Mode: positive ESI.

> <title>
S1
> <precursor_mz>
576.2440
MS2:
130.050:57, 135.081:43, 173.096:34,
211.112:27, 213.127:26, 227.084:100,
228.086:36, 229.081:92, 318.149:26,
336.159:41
By mass alone: 135.081 C9H11O+, 130.050 C5H8NO3+. Retention time: 412 s.

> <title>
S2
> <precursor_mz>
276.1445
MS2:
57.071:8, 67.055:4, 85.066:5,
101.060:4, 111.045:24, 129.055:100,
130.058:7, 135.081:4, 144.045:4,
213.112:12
Tentative formulas, best first: C12H22NO6+ (score 0.53, explains 73%). Assuming C12H22NO6+: fragment formulas: 213.112 C11H17O4+, 144.045 C9H6NO+, 129.055 C6H9O3+, 111.045 C6H7O2+, 101.060 C5H9O2+, 85.066 C5H9O+, 67.055 C5H7+, 57.071 C4H9+. Retention time: 411 s.

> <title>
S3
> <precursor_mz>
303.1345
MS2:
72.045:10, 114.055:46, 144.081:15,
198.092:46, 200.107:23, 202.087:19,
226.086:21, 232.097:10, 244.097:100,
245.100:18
Best ion formula, uncertain: C16H19N2O4+. Retention time: 413 s.
Assigned peaks: 244.097 = C14H14NO3+ (loss of C2H5NO); 232.097 = C13H14NO3+ (loss of C3H5NO); 226.086 = C14H12NO2+ (loss of C2H7NO2); 202.087 = C12H12NO2+; 200.107 = C13H14NO+; 198.092 = C13H12NO+; 144.081 = C10H10N+; 114.055 = C5H8NO2+; 72.045 = C3H6NO+

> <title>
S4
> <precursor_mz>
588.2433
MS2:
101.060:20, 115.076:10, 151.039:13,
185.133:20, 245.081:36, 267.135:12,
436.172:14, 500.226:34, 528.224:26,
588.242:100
Tentative formulas, best first: C30H38NO11+ (score 0.87, explains 95%). If right, neutral C30H37NO11, [M+H]+. Assuming C30H38NO11+: assigned ions: 528.224 C28H34NO9+, 245.081 C14H13O4+, 185.133 C14H17+, 151.039 C8H7O3+, 115.076 C6H11O2+, 101.060 C5H9O2+. Losses from the precursor: C2H4O2 to 528.224. Retention time: 414 s.

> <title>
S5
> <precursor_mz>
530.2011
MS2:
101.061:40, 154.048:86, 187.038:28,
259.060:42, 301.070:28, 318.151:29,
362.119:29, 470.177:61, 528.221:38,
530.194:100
By mass alone: 101.061 C5H9O2+. Retention time: 412 s.

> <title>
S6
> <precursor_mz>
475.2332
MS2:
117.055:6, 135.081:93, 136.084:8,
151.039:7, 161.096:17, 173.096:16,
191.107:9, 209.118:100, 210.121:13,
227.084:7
By mass alone: 135.081 C9H11O+, 117.055 C5H9O3+. Retention time: 413 s.

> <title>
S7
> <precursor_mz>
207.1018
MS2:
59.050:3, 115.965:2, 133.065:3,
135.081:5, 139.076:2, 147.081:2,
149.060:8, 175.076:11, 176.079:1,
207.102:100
Best ion formula, uncertain: C12H15O3+. Retention time: 409 s.
Assigned peaks: 207.102 = C12H15O3+ (precursor); 175.076 = C11H11O2+ (loss of CH4O); 149.060 = C9H9O2+ (loss of C3H6O); 147.081 = C10H11O+ (loss of C2H4O2); 139.076 = C8H11O2+ (loss of C4H4O); 135.081 = C9H11O+ (loss of C3H4O2); 133.065 = C9H9O+ (loss of C3H6O2); 59.050 = C3H7O+

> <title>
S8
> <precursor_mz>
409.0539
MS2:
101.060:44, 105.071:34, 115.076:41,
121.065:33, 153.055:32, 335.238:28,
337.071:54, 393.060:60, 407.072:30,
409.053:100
Tentative formulas, best first: C13H17N2O11S+ (score 0.53, explains 81%); C16H14ClN4O7+ (score 0.13, explains 86%). If right, neutral C13H16N2O11S, [M+H]+. Assuming C13H17N2O11S+: assigned ions: 337.071 C11H17N2O8S+, 153.055 C8H9O3+, 121.065 C8H9O+, 115.076 C6H11O2+, 105.071 C8H9+, 101.060 C5H9O2+. Retention time: 410 s.

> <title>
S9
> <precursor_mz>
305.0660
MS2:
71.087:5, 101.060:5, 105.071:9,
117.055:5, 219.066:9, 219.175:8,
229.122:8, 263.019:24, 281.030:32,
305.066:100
Losses from the precursor: C3H2O3 to 219.066. By mass alone: 117.055 C5H9O3+, 105.071 C8H9+, 101.060 C5H9O2+. Retention time: 409 s.

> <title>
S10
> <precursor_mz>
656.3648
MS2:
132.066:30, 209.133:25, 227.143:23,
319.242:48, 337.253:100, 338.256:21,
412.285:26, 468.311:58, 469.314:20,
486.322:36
By mass alone: 132.066 C5H10NO3+. Retention time: 412 s.

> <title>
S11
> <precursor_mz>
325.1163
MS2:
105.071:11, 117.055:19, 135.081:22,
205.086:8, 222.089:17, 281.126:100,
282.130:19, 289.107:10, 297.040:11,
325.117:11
By mass alone: 135.081 C9H11O+, 117.055 C5H9O3+, 105.071 C8H9+. Retention time: 412 s.

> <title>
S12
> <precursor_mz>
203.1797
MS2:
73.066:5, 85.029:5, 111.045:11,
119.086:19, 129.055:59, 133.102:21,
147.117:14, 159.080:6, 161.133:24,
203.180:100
Composition C15H23+; not identified further. Retention time: 412 s.
Candidates for C15H24O [M+H-H2O]+, with the chance of each: CC(C)C1=CC2=C(CCC2(C)O)C(C)CC1 (0.07); CC1=CC2=C(C(C)C)CCC(C)C2CC1O (0.04); something else (0.89)
Assigned peaks: 203.180 = C15H23+ (precursor); 161.133 = C12H17+ (loss of C3H6); 147.117 = C11H15+ (loss of C4H8); 133.102 = C10H13+ (loss of C5H10); 119.086 = C9H11+ (loss of C6H12)

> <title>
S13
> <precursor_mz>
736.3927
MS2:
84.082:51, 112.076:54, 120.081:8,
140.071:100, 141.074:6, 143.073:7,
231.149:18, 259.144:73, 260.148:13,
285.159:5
By mass alone: 140.071 C7H10NO2+, 120.081 C8H10N+, 112.076 C6H10NO+, 84.082 C5H10N+. Often a marker: 84.082 (lysine or pipecolate immonium); isomers are possible. Retention time: 412 s.

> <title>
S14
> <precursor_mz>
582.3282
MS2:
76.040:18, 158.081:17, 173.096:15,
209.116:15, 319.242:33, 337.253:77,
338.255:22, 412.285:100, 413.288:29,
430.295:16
By mass alone: 76.040 C2H6NO2+. Retention time: 411 s.

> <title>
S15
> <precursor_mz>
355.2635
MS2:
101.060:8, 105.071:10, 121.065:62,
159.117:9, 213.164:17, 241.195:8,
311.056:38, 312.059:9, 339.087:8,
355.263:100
Likely formula C24H38O4 ([M+H-2H2O]+, ion C24H35O2+). Retention time: 409 s.
Assigned peaks: 355.263 = C24H35O2+ (precursor); 241.195 = C18H25+; 213.164 = C16H21+; 159.117 = C12H15+; 121.065 = C8H9O+; 105.071 = C8H9+; 101.060 = C5H9O2+

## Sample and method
Sample origin: Fusarium fujikuroi
MS platform: Q Exactive
Treatment: conditioned medium of R. solanacearum ΔrmyA mutant (no ralsolamycin)
Medium: low-nitrogen ICI medium (6 mM NH4NO3)
Material: culture extract
Data set: Fusarium
